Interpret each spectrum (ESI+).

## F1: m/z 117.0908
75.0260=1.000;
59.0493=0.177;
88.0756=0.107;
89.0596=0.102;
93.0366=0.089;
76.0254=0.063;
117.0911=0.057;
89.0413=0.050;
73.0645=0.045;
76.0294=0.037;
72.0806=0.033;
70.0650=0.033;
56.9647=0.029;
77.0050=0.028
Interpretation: Ion formula C6H13O2+; adduct and structure open. A better scan would help confirm this. Some main peaks are unassigned, so the spectrum may be mixed. Observed at 3.6 min.

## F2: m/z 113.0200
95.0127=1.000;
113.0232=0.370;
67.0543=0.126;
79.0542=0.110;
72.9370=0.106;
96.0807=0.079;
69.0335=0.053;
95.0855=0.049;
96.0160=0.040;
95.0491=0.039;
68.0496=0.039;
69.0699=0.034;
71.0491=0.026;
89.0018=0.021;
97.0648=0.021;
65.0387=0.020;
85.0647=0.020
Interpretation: Unknown. Observed at 3.8 min.

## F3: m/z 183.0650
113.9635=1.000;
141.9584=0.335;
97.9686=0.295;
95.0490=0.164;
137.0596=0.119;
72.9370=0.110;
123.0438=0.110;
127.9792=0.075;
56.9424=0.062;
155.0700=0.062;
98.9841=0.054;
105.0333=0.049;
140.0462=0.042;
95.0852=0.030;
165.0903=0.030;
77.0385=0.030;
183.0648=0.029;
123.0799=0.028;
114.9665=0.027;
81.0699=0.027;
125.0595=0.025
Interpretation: C9H11O4+; most likely C9H10O4 as [M+H]+. No structure assigned. Some main peaks are unassigned, so the spectrum may be mixed. Observed at 3.6 min.

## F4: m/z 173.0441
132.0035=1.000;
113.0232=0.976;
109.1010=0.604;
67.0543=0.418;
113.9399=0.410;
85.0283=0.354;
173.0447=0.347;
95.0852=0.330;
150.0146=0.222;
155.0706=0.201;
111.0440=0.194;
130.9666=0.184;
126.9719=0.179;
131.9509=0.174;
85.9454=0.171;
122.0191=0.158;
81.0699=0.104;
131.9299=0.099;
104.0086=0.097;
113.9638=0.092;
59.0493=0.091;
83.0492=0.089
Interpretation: Best ion formula, uncertain: C7H9O5+. This spectrum alone may not be enough to confirm it. Observed at 3.7 min.

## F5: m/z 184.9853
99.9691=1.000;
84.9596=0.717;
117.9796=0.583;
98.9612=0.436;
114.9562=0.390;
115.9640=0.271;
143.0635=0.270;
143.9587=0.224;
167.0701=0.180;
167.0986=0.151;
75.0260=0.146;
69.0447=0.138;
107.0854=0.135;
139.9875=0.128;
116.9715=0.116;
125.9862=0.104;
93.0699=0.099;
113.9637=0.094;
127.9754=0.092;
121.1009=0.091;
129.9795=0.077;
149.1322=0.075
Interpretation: Reads as inorganic or metal-containing ion. Observed at 3.5 min.

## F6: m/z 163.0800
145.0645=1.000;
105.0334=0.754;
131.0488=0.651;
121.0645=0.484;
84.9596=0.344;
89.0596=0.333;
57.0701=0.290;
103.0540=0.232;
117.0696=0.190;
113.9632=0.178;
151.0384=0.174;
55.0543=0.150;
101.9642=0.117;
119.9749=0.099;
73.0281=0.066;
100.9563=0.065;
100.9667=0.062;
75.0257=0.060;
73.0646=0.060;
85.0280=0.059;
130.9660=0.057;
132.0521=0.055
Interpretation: Low-mass fragments fit 89.0596 C4H9O2+, 73.0281 C3H5O2+, 57.0701 C4H9+, 55.0543 C4H7+. Possible markers: 89.0596 (polyethylene glycol unit). Observed at 3.4 min.

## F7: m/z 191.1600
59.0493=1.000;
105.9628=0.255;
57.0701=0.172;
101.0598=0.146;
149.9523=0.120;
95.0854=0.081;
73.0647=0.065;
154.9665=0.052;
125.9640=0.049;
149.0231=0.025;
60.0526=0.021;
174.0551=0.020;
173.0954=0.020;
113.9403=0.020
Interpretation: No confident match or formula. Observed at 3.5 min.

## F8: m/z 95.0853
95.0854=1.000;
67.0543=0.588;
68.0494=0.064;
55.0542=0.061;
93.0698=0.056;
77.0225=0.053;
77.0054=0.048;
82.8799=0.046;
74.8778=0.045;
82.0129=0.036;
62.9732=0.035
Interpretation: Ion formula C7H11+; adduct and structure open. A better scan would help confirm this. Observed at 3.6 min.
Fragment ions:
  55.0542 C4H7+ loss of C3H4
  67.0543 C5H7+ loss of C2H4
  95.0854 precursor

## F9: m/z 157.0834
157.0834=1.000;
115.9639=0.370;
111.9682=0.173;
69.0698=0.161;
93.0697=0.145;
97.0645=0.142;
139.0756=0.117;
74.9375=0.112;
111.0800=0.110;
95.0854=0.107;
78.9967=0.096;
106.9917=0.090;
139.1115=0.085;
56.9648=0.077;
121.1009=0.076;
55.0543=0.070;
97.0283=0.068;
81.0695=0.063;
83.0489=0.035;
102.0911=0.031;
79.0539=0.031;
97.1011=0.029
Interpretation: Best ion formula, uncertain: C6H14NaO3+. This ion alone may not settle the call. Observed at 3.7 min.

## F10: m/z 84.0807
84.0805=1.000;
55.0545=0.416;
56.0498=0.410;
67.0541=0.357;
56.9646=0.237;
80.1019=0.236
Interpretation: C5H10N+; most likely C5H9N as [M+H]+. No structure assigned. Observed at 3.6 min.
Structure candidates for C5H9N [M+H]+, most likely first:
  1,4-dimethyl-2-azabicyclo[1.1.0]butane, CC1C2NC12C 0.28
  1,2,3,6-Tetrahydropyridine, C1=CCNCC1 0.16
  Tetrahydropyridine, C1=CNCCC1 0.09
  1-azaspiro[2.3]hexane, C1CC2(C1)CN2 0.08
  none of these 0.39
Fragment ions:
  55.0545 C4H7+ loss of CH3N
  56.0498 C3H6N+ loss of C2H4
  67.0541 C5H7+ loss of NH3
  84.0805 precursor

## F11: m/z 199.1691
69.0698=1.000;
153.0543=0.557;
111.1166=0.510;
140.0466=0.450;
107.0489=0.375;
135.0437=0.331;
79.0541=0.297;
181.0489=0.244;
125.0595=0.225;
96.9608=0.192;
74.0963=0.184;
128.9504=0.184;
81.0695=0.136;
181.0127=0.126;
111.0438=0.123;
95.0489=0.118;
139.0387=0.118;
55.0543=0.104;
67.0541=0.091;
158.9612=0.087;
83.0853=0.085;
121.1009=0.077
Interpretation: C12H23O2+; most likely C12H22O2 as [M+H]+. No structure assigned. Observed at 3.7 min.

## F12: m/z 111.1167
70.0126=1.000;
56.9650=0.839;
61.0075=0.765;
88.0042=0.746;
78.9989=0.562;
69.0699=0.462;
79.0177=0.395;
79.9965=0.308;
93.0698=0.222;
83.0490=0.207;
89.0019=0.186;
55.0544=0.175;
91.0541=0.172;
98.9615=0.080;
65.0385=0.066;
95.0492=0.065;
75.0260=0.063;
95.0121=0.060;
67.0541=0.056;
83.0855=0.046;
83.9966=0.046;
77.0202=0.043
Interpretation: Best ion formula, uncertain: C8H15+. May be an in-source fragment. Some main peaks are unassigned, so the spectrum may be mixed. Observed at 3.5 min.

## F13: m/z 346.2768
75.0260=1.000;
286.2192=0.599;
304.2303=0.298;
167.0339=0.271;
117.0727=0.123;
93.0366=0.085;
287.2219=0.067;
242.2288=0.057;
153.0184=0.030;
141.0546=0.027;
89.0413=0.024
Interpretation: Mass differences fit C3H6 to 304.2303. Tentative formulas, best first: C19H40NO2S+, score 0.17. Observed at 3.5 min.

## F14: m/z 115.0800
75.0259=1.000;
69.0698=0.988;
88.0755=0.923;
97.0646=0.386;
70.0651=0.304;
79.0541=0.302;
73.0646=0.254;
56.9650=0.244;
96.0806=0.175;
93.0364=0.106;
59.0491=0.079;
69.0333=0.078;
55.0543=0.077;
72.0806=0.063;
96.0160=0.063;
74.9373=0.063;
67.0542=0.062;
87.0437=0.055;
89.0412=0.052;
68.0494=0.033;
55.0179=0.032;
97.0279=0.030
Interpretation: No confident match or formula. Observed at 3.8 min.

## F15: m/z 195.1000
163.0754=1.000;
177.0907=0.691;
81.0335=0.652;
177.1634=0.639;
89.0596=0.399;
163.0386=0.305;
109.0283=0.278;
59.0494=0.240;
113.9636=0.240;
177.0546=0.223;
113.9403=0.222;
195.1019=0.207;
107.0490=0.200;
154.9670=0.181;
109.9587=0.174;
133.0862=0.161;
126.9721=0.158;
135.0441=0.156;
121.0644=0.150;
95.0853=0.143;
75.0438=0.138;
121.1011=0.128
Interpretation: C11H15O3+; most likely C11H14O3 as [M+H]+. No structure assigned. Observed at 3.8 min.
Fragment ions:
  59.0494 C3H7O+
  75.0438 C3H7O2+
  81.0335 C5H5O+
  95.0853 C7H11+
  107.0490 C7H7O+ loss of C4H8O2
  109.0283 C6H5O2+ loss of C5H10O
  121.0644 C8H9O+ loss of C3H6O2
  121.1011 C9H13+ loss of C2H2O3
  135.0441 C8H7O2+ loss of C3H8O
  163.0754 C10H11O2+ loss of CH4O
  177.0907 C11H13O2+ loss of H2O
  195.1019 precursor

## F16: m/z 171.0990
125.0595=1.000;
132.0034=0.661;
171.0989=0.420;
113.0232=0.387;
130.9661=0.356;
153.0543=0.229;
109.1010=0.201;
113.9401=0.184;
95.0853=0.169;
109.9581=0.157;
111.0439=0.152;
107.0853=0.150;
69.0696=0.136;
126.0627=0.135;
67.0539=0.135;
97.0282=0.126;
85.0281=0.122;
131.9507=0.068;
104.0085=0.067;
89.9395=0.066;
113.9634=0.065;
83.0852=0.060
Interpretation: Best ion formula, uncertain: C7H16NaO3+. Some main peaks are unassigned, so the spectrum may be mixed. Observed at 3.5 min.

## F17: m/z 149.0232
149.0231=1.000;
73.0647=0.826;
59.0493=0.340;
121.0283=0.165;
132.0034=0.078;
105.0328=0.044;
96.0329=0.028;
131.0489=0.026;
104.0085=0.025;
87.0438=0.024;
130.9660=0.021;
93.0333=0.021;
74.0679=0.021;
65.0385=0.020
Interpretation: Best ion formula, uncertain: C8H5O3+. A better scan would help confirm this. Observed at 3.7 min.

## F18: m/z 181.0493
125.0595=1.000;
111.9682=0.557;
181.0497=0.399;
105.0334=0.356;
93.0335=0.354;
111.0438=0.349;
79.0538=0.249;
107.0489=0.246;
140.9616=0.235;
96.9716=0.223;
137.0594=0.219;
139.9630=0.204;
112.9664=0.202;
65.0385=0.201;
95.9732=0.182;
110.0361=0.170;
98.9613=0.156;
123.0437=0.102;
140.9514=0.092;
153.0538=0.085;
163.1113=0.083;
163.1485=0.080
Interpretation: C9H9O4+; most likely C9H8O4 as [M+H]+. No structure assigned. Observed at 3.7 min.
Fragment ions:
  65.0385 C5H5+
  79.0538 C6H7+
  93.0335 C6H5O+ loss of C3H4O3
  105.0334 C7H5O+ loss of C2H4O3
  107.0489 C7H7O+ loss of C2H2O3
  110.0361 C6H6O2+•
  111.0438 C6H7O2+ loss of C3H2O2
  123.0437 C7H7O2+ loss of C2H2O2
  125.0595 C7H9O2+ loss of C2O2
  137.0594 C8H9O2+ loss of CO2
  153.0538 C8H9O3+ loss of CO
  181.0497 precursor

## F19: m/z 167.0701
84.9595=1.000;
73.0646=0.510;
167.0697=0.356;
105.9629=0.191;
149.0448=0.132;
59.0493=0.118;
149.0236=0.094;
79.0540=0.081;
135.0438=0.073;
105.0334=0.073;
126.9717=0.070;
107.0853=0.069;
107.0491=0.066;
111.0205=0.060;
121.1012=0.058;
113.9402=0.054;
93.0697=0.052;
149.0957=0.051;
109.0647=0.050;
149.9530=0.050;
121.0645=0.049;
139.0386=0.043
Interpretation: C9H11O3+; most likely C9H10O3 as [M+H]+. No structure assigned. Some main peaks are unassigned, so the spectrum may be mixed. Observed at 3.6 min.

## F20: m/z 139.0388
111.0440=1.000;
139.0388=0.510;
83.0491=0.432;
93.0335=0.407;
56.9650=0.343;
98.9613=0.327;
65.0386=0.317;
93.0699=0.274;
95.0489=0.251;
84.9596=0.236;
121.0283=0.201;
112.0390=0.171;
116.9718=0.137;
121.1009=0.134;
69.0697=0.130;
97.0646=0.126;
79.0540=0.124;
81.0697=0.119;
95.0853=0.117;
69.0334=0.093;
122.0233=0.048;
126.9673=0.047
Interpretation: [M+H]+ of C7H6O3; best candidate, uncertain: 3,4-Dihydroxybenzaldehyde, O=Cc1ccc(O)c(O)c1. Observed at 3.7 min.
Structure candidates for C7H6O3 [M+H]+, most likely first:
  3,4-Dihydroxybenzaldehyde, O=Cc1ccc(O)c(O)c1 0.59
  2,3-Dihydroxybenzaldehyde, O=Cc1cccc(O)c1O 0.06
  2,5-Dihydroxybenzaldehyde, O=Cc1cc(O)ccc1O 0.04
  none of these 0.31
Fragment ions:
  65.0386 C5H5+ loss of C2H2O3
  69.0334 C4H5O+ loss of C3H2O2
  83.0491 C5H7O+ loss of C2O2
  93.0335 C6H5O+ loss of CH2O2
  95.0489 C6H7O+ loss of CO2
  111.0440 C6H7O2+ loss of CO
  121.0283 C7H5O2+ loss of H2O
  139.0388 precursor

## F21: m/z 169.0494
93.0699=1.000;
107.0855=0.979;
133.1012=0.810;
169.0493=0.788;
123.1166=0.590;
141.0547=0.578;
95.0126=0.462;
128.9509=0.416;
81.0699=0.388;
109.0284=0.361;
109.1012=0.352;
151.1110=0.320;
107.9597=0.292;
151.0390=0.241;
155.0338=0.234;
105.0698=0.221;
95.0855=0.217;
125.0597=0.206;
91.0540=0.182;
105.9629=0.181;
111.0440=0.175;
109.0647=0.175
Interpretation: C8H9O4+; most likely C8H8O4 as [M+H]+. No structure assigned. Observed at 3.5 min.

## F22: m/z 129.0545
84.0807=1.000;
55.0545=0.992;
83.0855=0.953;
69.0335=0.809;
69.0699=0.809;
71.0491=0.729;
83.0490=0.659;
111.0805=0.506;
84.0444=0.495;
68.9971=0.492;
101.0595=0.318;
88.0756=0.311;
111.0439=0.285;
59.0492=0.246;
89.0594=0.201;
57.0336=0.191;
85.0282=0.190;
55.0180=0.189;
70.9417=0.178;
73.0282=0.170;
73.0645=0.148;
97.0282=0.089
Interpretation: Mass differences fit CO to 101.0595, CH2O2 to 83.0490, C2H4O2 to 69.0335, C2H2O3 to 55.0545. Low-mass fragments fit 89.0594 C4H9O2+, 85.0282 C4H5O2+, 84.0444 C4H6NO+, 73.0282 C3H5O2+, 69.0699 C5H9+, 69.0335 C4H5O+, 59.0492 C3H7O+, 57.0336 C3H5O+, 55.0545 C4H7+, 55.0180 C3H3O+. Possible markers: 89.0594 (polyethylene glycol unit), 84.0444 (glutamate or glutamine fragment). Observed at 3.5 min.

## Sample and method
The study covers: Bacteria, Fungi
Acquired on: Q Exactive Plus
Method: reverse phase LC-MS/MS, Q Exactive Plus
Material: wood shavings extract
Extract: 50% methanol soak
Title: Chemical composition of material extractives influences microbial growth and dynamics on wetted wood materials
